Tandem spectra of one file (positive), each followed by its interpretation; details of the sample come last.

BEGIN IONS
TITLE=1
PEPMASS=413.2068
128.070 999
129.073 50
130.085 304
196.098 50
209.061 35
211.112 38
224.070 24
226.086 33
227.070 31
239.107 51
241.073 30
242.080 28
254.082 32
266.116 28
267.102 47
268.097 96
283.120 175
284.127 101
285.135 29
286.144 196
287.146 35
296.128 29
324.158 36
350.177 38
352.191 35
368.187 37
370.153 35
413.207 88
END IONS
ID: Ranked ion formulas (unconfirmed): C23H29N2O5+ (93% of fragment height); C20H33N2O5S+ (100% of fragment height). Top candidate: [M+H]+ of C23H28N2O5. If C23H29N2O5+: assigned ions: 286.144 C17H20NO3+, 284.127 C17H18NO3+, 283.120 C20H15N2+, 268.097 C16H14NO3+, 239.107 C16H15O2+, 130.085 C6H12NO2+, 128.070 C6H10NO2+. Retention 7.6 min.

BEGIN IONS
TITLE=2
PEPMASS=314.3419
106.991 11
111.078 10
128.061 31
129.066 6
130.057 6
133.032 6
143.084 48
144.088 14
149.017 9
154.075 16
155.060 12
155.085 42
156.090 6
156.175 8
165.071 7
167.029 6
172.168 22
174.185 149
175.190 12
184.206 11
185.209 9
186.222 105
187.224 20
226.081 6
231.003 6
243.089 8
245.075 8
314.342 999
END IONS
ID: Ranked ion formulas (unconfirmed): C20H44NO+ (67% of fragment height). Fragments with one fitting formula: 174.185 C10H24NO+, 156.175 C10H22N+. Retention 8.4 min.

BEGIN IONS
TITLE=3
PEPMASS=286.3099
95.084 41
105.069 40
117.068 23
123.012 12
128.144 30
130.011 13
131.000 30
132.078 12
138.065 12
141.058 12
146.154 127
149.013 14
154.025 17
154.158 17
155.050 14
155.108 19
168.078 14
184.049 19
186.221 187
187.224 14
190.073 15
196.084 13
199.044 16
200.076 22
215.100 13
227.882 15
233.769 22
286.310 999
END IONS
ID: Ranked ion formulas (unconfirmed): C18H40NO+ (52% of fragment height). Top candidate: [M+H]+ of C18H39NO. If C18H40NO+: peaks explained: 186.221 C12H28N+, 154.158 C10H20N+, 146.154 C8H20NO+, 128.144 C8H18N+, 95.084 C7H11+. Retention 7.9 min.

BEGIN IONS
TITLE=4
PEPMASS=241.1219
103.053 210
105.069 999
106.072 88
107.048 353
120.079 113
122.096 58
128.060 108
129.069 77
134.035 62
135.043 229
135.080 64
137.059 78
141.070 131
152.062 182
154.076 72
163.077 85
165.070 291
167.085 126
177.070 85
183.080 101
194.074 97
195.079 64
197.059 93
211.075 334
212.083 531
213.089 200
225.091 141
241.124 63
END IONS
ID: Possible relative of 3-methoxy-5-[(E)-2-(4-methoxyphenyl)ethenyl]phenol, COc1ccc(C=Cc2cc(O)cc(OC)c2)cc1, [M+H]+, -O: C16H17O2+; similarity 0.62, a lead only. Ranked ion formulas (unconfirmed): C16H17O2+ (86% of fragment height). If C16H17O2+: assigned ions: 225.091 C15H13O2+, 211.075 C14H11O2+, 197.059 C13H9O2+, 195.079 C14H11O+, 183.080 C13H11O+, 177.070 C14H9+, 167.085 C13H11+, 165.070 C13H9+, 141.070 C11H9+, 137.059 C8H9O2+, 135.080 C9H11O+, 135.043 C8H7O2+, 129.069 C10H9+, 107.048 C7H7O+, 105.069 C8H9+, 103.053 C8H7+. Retention 8.2 min.

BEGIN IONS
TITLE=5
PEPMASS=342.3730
95.084 11 C7H11+
96.080 9
97.100 34 C7H13+
100.110 8 C6H14N+
101.950 10
104.039 9
114.092 8
117.012 9
124.086 10
131.048 13
136.929 12
141.068 11
149.131 11
184.207 74 C12H26N+
185.209 11
186.221 156 C12H28N+
187.226 24
200.200 23 C12H26NO+
202.214 17 C12H28NO+
208.003 10
225.038 9
247.027 9
265.112 10
296.129 13
326.270 12
340.206 12
340.357 174
342.373 999 C22H48NO+ precursor
END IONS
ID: Likely formula C22H48NO ([M]+, ion C22H48NO+). Estimated probability 0.88. Retention 9.3 min.
Structure candidates for C22H48NO [M]+, most likely first: CCCCCCCCCC[N+](C)(C)CCCCCCCCCCO (in silico) (0.22); not listed (0.78)

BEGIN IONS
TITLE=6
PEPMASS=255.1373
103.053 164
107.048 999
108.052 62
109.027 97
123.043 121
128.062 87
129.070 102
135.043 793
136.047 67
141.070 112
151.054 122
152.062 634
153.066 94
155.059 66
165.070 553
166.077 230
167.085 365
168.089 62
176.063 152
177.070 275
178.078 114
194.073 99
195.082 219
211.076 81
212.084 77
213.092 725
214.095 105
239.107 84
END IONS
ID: Likely calcium adduct ion: CaC14H24Na+. Estimated probability 0.52. Retention 8.8 min.

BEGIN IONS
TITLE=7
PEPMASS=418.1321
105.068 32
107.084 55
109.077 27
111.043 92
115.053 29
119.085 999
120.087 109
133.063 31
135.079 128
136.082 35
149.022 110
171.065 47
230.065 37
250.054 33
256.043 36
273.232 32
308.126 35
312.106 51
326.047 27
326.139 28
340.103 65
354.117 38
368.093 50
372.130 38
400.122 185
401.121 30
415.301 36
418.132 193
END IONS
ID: Ranked ion formulas (unconfirmed): C17H24NO11+ (84% of fragment height). Top candidate: [M+H]+ of C17H23NO11. If C17H24NO11+: fragment formulas: 400.122 C17H22NO10+, 368.093 C16H18NO9+, 340.103 C15H18NO8+, 312.106 C14H18NO7+, 171.065 C8H11O4+, 149.022 C8H5O3+, 135.079 C9H11O+, 119.085 C9H11+, 111.043 C6H7O2+, 107.084 C8H11+. Losses from the precursor: H2O to 400.122. Retention 8.9 min.

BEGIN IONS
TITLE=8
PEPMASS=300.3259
95.085 68 C7H11+
97.100 15 C7H13+
98.022 10
99.006 11
101.058 6
105.070 25
106.072 10
109.101 8 C8H13+
116.033 17
128.067 6
131.002 9
133.060 57
135.091 7
142.041 11
151.148 7 C11H19+
158.152 19 C9H20NO+
160.170 150 C9H22NO+
161.172 9
172.021 6
184.205 9 C12H26N+
186.183 11 C11H24NO+
186.222 130 C12H28N+
187.222 14
188.228 6
192.088 6
220.093 10
284.184 16
300.326 999 C19H42NO+ precursor
END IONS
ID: Tentative composition C19H42NO+. Estimated probability 0.51. Retention 8.1 min.

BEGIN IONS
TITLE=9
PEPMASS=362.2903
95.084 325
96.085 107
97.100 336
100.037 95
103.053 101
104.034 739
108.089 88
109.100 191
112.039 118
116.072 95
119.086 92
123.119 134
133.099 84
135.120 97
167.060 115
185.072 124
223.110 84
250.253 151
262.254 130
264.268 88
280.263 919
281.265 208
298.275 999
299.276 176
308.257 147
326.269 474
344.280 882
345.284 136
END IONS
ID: Ranked ion formulas (unconfirmed): C19H40NO5+ (78% of fragment height). Top candidate: [M+H]+ of C19H39NO5. If C19H40NO5+: main product ions: 344.280 C19H38NO4+, 326.269 C19H36NO3+, 308.257 C19H34NO2+, 298.275 C18H36NO2+, 280.263 C18H34NO+, 264.268 C18H34N+, 262.254 C18H32N+, 250.253 C17H32N+, 133.099 C10H13+, 119.086 C9H11+, 116.072 C5H10NO2+, 112.039 C5H6NO2+, 109.100 C8H13+, 104.034 C3H6NO3+, 103.053 C8H7+, 100.037 C4H6NO2+, 97.100 C7H13+, 95.084 C7H11+. Losses from the precursor: H2O to 344.280, 2 H2O to 326.269, 3 H2O to 308.257, CH2O2 + H2O to 298.275. Retention 7.7 min.

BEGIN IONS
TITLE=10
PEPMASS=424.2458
97.100 146 C7H13+
99.083 73
118.064 60 C8H8N+
144.058 62
147.111 55
155.011 118
159.042 82
161.133 56 C12H17+
162.094 106
173.018 56
209.190 71 C14H25O+
216.062 60
232.134 96 C14H18NO2+
239.109 65
245.065 71
252.232 151 C16H30NO+
271.122 64
283.226 999 C17H31O3+
284.231 342
292.141 64
311.258 56
324.360 149
329.003 89
340.123 100
342.084 62
381.372 107
389.185 60
422.339 102
END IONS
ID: A weak lead: LPE 14:1, C19H38NO7P, [M+H]+. Estimated probability 0.67. Retention 8.9 min.

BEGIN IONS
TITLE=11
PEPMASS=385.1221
103.053 21 C8H7+
131.048 39 C9H7O+
131.084 33 C10H11+
147.025 284 C9H7S+
148.029 32
220.044 83 C11H10NO2S+
228.048 96 C13H10NOS+
229.048 22 C13H9O4+
250.087 104
251.091 20
262.125 20
264.103 22
265.105 26 C18H17S+
295.104 21 C17H15N2O3+ loss of C3H6OS
296.110 110 C18H18NOS+ loss of C2H3NO3
309.077 23
322.091 55 C19H16NO2S+ loss of CH5NO2
323.097 35
324.103 67 C19H18NO2S+ loss of CH3NO2
326.106 34
339.117 75 C19H19N2O2S+ loss of CH2O2
340.099 29 C19H18NO3S+ loss of CH3NO
340.118 25
341.132 284 C19H21N2O2S+ loss of CO2
342.135 51
367.110 68 C20H19N2O3S+ loss of H2O
368.096 124 C20H18NO4S+ loss of NH3
385.122 999 C20H21N2O4S+ precursor
END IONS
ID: Tentative composition C20H21N2O4S+. Estimated probability 0.56. Retention 7.6 min.

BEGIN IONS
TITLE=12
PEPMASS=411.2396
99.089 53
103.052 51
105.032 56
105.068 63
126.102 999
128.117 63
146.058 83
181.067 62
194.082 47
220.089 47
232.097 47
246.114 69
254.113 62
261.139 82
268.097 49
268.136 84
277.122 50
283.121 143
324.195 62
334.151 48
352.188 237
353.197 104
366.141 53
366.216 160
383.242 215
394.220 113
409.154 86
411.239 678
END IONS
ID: Losses from the precursor: CO to 383.242, CH3NO to 366.216. Fragments with one fitting formula: 99.089 C5H11N2+. Retention 8.2 min.

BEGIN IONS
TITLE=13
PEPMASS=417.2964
95.084 108 C7H11+
104.033 740 C3H6NO3+
105.070 57 C8H9+
107.085 43 C8H11+
109.100 523 C8H13+
119.086 49 C9H11+
121.064 40
133.100 191 C10H13+
135.117 43 C10H15+
149.024 66 C8H5O3+
255.231 63 C16H31O2+
268.262 54 C17H34NO+
280.264 180 C18H34NO+
281.268 44
292.264 567 C19H34NO+
293.267 62
294.280 168 C19H36NO+
295.280 45
310.274 999 C19H36NO2+
311.277 260
312.281 36
320.260 59 C20H34NO2+ loss of CH7NO4
321.241 37
328.284 84 C19H38NO3+ loss of C2H3NO3
338.270 125 C20H36NO3+ loss of CH5NO3
356.279 846 C20H38NO4+ loss of CH3NO2
357.284 90
417.298 99 C21H41N2O6+ precursor
END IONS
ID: Likely formula C21H40N2O6 ([M+H]+, ion C21H41N2O6+). Estimated probability 0.78. Retention 8.2 min.

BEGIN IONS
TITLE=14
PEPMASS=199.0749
95.059 61
98.058 322
100.074 129
106.991 69
109.075 58
112.027 82
115.053 80 C9H7+ loss of C4H4O2
124.110 135
128.062 234
129.019 75
129.070 57 C10H9+ loss of C3H2O2
133.040 65
141.070 102 C11H9+ loss of C2H2O2
151.055 88 C12H7+ loss of CH4O2
152.062 999
153.070 249 C12H9+ loss of CH2O2
154.073 234
155.062 135
165.069 357
166.074 156
167.080 63
169.133 120
176.062 93
177.071 134
181.064 187 C13H9O+ loss of H2O
196.098 58
197.062 71
197.131 94
END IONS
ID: Tentative composition C13H11O2+. A better scan would help confirm this. Estimated probability 0.85. Retention 8.8 min.

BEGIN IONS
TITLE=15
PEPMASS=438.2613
95.084 34
98.983 34
109.099 49 C8H13+
121.100 24
135.116 29
155.010 52 C3H8O5P+
173.022 21
216.063 44
223.207 22
266.248 135 C17H32NO+
267.252 32
297.243 999 C18H33O3+
298.245 152
299.247 24
END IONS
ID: Likely formula C20H40NO7P ([M+H]+, ion C20H41NO7P+). Likely class: Glycerophospholipids. Estimated probability 0.98. Retention 9.3 min.

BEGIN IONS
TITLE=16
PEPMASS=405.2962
95.084 176 C7H11+
96.081 67 C6H10N+
97.064 55 C6H9O+
97.099 55 C7H13+
104.033 311 C3H6NO3+
107.084 70 C8H11+
109.100 125 C8H13+
114.054 54 C5H8NO2+
119.085 55 C9H11+
121.100 83 C9H13+
147.118 63 C11H15+
250.254 64 C17H32N+
262.254 273 C18H32N+
263.256 82
264.269 84 C18H34N+
279.231 79 C18H31O2+
280.262 576 C18H34NO+
281.268 110
290.248 73 C19H32NO+
298.272 62 C18H36NO2+
308.259 430 C19H34NO2+ loss of CH7NO4
309.261 98
326.268 999 C19H36NO3+ loss of CH5NO3
327.272 158
344.280 60 C19H38NO4+ loss of CH3NO2
387.286 324 C20H39N2O5+ loss of H2O
388.289 87
405.293 63 C20H41N2O6+ precursor
END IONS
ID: Likely formula C20H40N2O6 ([M+H]+, ion C20H41N2O6+). Estimated probability 0.77. Retention 7.6 min.

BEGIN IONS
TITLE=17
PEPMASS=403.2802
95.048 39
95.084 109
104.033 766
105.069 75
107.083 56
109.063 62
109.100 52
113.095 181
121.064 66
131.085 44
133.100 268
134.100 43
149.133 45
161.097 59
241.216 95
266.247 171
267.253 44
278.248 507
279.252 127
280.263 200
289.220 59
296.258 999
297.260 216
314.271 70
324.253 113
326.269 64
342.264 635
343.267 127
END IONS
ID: Ranked ion formulas (unconfirmed): C20H39N2O6+ (95% of fragment height). Fragments with one fitting formula: 104.033 C3H6NO3+. Retention 7.7 min.

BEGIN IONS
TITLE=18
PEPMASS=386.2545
95.084 207 C7H11+
97.100 169 C7H13+
104.032 502 C3H6NO3+
105.069 139 C8H9+
113.096 477 C7H13O+
121.063 270 C8H9O+
123.080 108 C8H11O+
131.085 204 C10H11+
133.101 565 C10H13+
147.115 139 C11H15+
149.023 134 C8H5O3+
161.099 182
163.147 192 C12H19+
165.125 124 C11H17O+
177.129 111
193.998 121
266.247 613 C17H32NO+
278.248 921 C18H32NO+
279.249 257
280.262 182 C18H34NO+
284.254 161 C17H34NO2+
289.219 101
296.258 999 C18H34NO2+ loss of C2H2O4
297.262 394
314.267 240 C18H36NO3+ loss of C2O3
322.240 116
342.264 240 C19H36NO4+ loss of CO2
386.256 676
END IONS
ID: Likely formula C20H35NO6 ([M+H]+, ion C20H36NO6+). Estimated probability 0.77. Retention 9.4 min.

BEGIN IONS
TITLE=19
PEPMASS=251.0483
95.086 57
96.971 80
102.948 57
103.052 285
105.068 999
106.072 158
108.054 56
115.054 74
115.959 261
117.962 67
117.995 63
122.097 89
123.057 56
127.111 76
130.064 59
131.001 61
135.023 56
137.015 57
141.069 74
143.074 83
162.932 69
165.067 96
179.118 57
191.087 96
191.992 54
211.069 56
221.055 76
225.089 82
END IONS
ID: Unassigned. Retention 7.7 min.

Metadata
Organism or sample type: Photorhabdus or Xenorhabdus
Instrument: impact
Preparation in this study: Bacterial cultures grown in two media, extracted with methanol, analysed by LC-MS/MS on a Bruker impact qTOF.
Sample: method: Bruker impact qTOF LC-MS/MS; material: bacterial culture extract; extract: methanol
Project: PhotoXeno Thai screen
